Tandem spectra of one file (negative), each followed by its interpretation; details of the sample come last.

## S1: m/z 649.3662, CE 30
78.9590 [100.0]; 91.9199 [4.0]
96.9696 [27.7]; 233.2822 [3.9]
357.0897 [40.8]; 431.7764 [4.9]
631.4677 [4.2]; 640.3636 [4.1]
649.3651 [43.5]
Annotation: Tentative formulas, best first: C39H54O6P-, score 0.85. If right, neutral C39H55O6P, [M-H]-. Under C39H54O6P-: fragments: 357.0897 C19H18O5P-, 96.9696 H2O4P-, 78.9590 O3P-. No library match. Retention 8.0 min.

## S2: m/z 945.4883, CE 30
78.9589 [5.6] O3P-; 152.9956 [100.0]
206.2038 [6.7]; 217.0476 [6.5]
468.8005 [6.9]; 591.2058 [10.4]
670.5788 [7.7]; 945.4868 [10.6] precursor
Annotation: [M+Na-2H]- of C45H82O15P2; probably DLCL 36:4, CCCCCC=CC=CCCCCCCCCC(=O)OCC(O)COP(=O)(O)OCC(O)COP(=O)(O)OCC(O)COC(=O)CCCCCCCCC=CC=CCCCCC or a near isomer. Class: Glycerophospholipids. This ion alone may not settle the call. Retention 9.2 min.

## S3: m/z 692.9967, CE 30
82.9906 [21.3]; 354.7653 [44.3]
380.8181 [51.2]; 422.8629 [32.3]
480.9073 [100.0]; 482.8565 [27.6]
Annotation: Reads as inorganic or metal-containing ion. Retention 8.4 min.

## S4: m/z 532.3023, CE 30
51.9818 [2.2]; 54.9360 [2.3]
77.0544 [2.9]; 78.9589 [25.0] O3P-
140.0118 [19.5]; 196.0377 [31.7]
267.2698 [16.9] C18H35O-; 301.0370 [2.9]
316.7158 [2.6]; 403.2591 [3.8]
453.9452 [3.0]; 464.3140 [100.0] C23H47NO6P- (CHNaO2 lost)
Annotation: A weak lead: LPE O-18:1, C23H48NO6P, [M-H+HCOONa]-. This ion alone may not settle the call. Retention 8.6 min.

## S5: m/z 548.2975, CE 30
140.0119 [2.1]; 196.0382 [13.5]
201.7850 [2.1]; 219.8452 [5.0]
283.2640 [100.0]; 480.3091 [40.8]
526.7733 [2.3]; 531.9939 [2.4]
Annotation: Tentative formulas, best first: C28H42N3O8-, score 0.54. If right, neutral C28H43N3O8, [M-H]-. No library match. Retention 8.0 min.

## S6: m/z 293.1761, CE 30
71.0136 [4.1] C3H3O2-; 73.0372 [2.6]
79.0313 [2.3]; 136.0892 [2.7]
171.9583 [2.5]; 192.1156 [9.6]
193.1597 [25.2] C13H21O-; 220.1467 [44.2] C14H20O2-•
221.1548 [100.0] C14H21O2- (C3H4O2 lost); 233.0090 [10.8]
236.1051 [86.5] C13H16O4-•; 249.1857 [10.2] C16H25O2- (CO2 lost)
293.1782 [20.0] precursor
Annotation: [M-H]- of C17H26O4; probably CC(C)(C)C1=CC(O)(CCC(=O)O)C=C(C(C)(C)C)C1=O or a near isomer. Class: Prenol lipids. Retention 8.7 min.
Structure candidates for C17H26O4 [M-H]-, most likely first: CC(C)(C)C1=CC(O)(CCC(=O)O)C=C(C(C)(C)C)C1=O, p=44%; something else, p=56%

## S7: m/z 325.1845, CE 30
74.0162 [1.6]; 122.8909 [1.5]
175.8326 [1.5]; 183.0120 [8.4] C8H7O3S-
325.1843 [100.0] precursor
Annotation: Tentative composition C18H29O3S-. Retention 8.3 min.
Structure candidates for C18H30O3S [M-H]-, most likely first: Dodecylbenzenesulfonic acid, CCCCCCCCCCCCc1ccc(S(=O)(=O)O)cc1, p=30%; 4-dodecan-3-ylbenzenesulfonic acid, CCCCCCCCCC(CC)c1ccc(S(=O)(=O)O)cc1, p=4%; something else, p=66%

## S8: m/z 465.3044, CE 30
96.9600 [33.4] HO4S-; 153.0395 [2.1]
272.1725 [1.9]; 465.3040 [100.0] precursor
Annotation: [M-H]- of C27H46O4S; a weak lead is cholesterol sulfate, CC(C)CCCC(C)C1CCC2C3CC=C4CC(OS(=O)(=O)O)CCC4(C)C3CCC12C or something close to it. Class: Steroids and steroid derivatives. Retention 9.2 min.
Structure candidates for C27H46O4S [M-H]-, most likely first: cholesterol sulfate, CC(C)CCCC(C)C1CCC2C3CC=C4CC(OS(=O)(=O)O)CCC4(C)C3CCC12C, p=40%; CC(CCC(C)(C)C)C1CCC2C3CC=C4CC(OS(=O)(=O)O)CCC4(C)C3CCC12C, p=9%; CC(C)CCCC(C)C1CC2C3CC=C4CC(OS(=O)(=O)O)CCC4(C)C3CCC2(C)C1, p=8%; CC(C)CCCC(C)C1CCC2C3CC=C4CCCC(OS(=O)(=O)O)C4(C)C3CCC12C, p=7%; 5a-cholest-7-en-3b-ol sulfate, CC(C)CCCC(C)C1CCC2C3=CCC4CC(OS(=O)(=O)O)CCC4(C)C3CCC21C, p=4%; something else, p=32%

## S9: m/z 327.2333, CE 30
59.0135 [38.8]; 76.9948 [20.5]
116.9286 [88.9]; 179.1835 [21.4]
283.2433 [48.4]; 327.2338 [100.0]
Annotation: C22H31O2-; most likely C22H32O2 as [M-H]-. No structure assigned. Retention 8.2 min.

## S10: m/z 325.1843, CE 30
51.0444 [1.4]; 59.0132 [2.5] C2H3O2-
183.0120 [6.8] C8H7O3S-; 287.6920 [1.7]
325.1844 [100.0] precursor
Annotation: Tentative composition C18H29O3S-. Retention 9.2 min.
Structure candidates for C18H30O3S [M-H]-, most likely first: Dodecylbenzenesulfonic acid, CCCCCCCCCCCCc1ccc(S(=O)(=O)O)cc1, p=30%; 2-dodecylbenzenesulfonic acid, CCCCCCCCCCCCc1ccccc1S(=O)(=O)O, p=4%; something else, p=66%

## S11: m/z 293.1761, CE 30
71.0135 [2.9]; 79.8811 [2.3]
81.9240 [2.5]; 101.9569 [2.6]
118.8502 [2.6]; 192.1154 [12.2] C12H16O2-•
193.1600 [25.4] C13H21O-; 220.1469 [50.3] C14H20O2-•
221.1548 [100.0] C14H21O2- (C3H4O2 lost); 233.0086 [5.3]
236.1054 [86.3] C13H16O4-•; 249.1859 [9.8] C16H25O2- (CO2 lost)
257.2272 [3.1]; 274.8277 [3.0]
293.1778 [16.3] precursor
Annotation: [M-H]- of C17H26O4; probably CC(C)(C)C1=CC(O)(CCC(=O)O)C=C(C(C)(C)C)C1=O or a near isomer. Retention 8.3 min.
Structure candidates for C17H26O4 [M-H]-, most likely first: CC(C)(C)C1=CC(O)(CCC(=O)O)C=C(C(C)(C)C)C1=O, p=44%; something else, p=56%

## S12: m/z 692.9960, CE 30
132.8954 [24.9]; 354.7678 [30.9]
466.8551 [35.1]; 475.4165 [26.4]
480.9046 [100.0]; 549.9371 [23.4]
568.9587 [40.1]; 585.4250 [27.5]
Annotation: Reads as inorganic or metal-containing ion. Retention 7.9 min.

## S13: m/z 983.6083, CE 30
52.0462 [2.3]; 78.9586 [2.8]
196.0382 [11.4]; 196.8783 [2.6]
283.2643 [100.0] C18H35O2-; 480.3090 [30.1]
Annotation: Tentative composition C46H94N2NaO14P2-. This ion alone may not settle the call. Retention 7.9 min.

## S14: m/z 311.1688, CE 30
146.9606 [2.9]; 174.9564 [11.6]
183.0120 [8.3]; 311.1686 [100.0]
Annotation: C17H27O3S-; most likely C17H28O3S as [M-H]-. No structure assigned. Retention 8.6 min.

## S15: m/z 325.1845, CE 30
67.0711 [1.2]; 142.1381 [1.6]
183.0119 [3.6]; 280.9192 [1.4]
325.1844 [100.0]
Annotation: Tentative composition C18H29O3S-. Retention 8.6 min.

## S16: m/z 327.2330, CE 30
59.0135 [32.4] C2H3O2-; 283.2438 [32.8] C21H31- (CO2 lost)
297.8222 [24.2]; 327.2324 [100.0] precursor
Annotation: A weak lead: FA 22:6, C22H32O2, [M-H]-. Retention 7.9 min.

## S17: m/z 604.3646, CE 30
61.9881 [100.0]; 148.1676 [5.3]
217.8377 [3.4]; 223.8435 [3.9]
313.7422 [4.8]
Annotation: Tentative formulas, best first: C37H50NO6-, score 0.62. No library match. Retention 9.1 min.

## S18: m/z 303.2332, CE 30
59.0135 [11.2] C2H3O2-; 197.1145 [4.8]
259.2437 [7.8] C19H31- (CO2 lost); 303.2328 [100.0] precursor
Annotation: C20H31O2-; most likely C20H32O2 as [M-H]-. No structure assigned. Retention 8.7 min.

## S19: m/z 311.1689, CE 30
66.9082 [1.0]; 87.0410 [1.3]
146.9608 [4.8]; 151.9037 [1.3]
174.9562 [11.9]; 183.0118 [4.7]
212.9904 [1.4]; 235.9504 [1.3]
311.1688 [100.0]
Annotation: C17H27O3S-; most likely C17H28O3S as [M-H]-. No structure assigned. Retention 9.0 min.

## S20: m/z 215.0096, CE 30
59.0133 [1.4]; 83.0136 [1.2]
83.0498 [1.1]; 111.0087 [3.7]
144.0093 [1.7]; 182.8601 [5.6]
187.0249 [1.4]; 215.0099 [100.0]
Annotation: Tentative composition C10H3N2O4-. Retention 7.8 min.

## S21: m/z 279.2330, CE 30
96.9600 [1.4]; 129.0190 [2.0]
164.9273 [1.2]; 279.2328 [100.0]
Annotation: Tentative composition C18H31O2-. Retention 8.7 min.

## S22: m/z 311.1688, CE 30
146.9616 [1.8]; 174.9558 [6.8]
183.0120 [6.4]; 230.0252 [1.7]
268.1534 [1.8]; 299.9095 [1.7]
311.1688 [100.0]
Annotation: Tentative composition C17H27O3S-. This scan alone may not settle the call. Retention 8.1 min.

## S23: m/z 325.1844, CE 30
59.0133 [7.1] C2H3O2-; 68.0963 [1.2]
136.0520 [1.4] C8H8O2-•; 183.0123 [7.2] C8H7O3S-
325.1844 [100.0] precursor
Annotation: C18H29O3S-; most likely C18H30O3S as [M-H]-. No structure assigned. Retention 9.0 min.
Structure candidates for C18H30O3S [M-H]-, most likely first: 2-dodecylbenzenesulfonic acid, CCCCCCCCCCCCc1ccccc1S(=O)(=O)O, p=30%; 4-dodecan-3-ylbenzenesulfonic acid, CCCCCCCCCC(CC)c1ccc(S(=O)(=O)O)cc1, p=5%; Dodecylbenzenesulfonic acid, CCCCCCCCCCCCc1ccc(S(=O)(=O)O)cc1, p=4%; something else, p=61%

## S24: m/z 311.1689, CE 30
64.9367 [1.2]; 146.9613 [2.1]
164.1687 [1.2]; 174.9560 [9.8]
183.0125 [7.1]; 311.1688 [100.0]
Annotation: Ion formula C17H27O3S-; adduct and structure open. This scan alone may not settle the call. Retention 8.3 min.

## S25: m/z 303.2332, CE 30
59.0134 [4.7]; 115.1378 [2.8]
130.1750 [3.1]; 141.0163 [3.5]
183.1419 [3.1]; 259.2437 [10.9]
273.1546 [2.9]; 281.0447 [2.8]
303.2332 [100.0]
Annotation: C20H31O2-; most likely C20H32O2 as [M-H]-. No structure assigned. Retention 8.3 min.

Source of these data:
Mass spectrometer: Thermo Q Exactive Orbitrap
Sample: method: negative mode; run type: pooled QC; genotype: WT; material: Heart; chromatography: Reversed phase; Imtakt Cadenza CD-C18 (150 x 2.1mm, 3um); sample source: Heart
Dataset: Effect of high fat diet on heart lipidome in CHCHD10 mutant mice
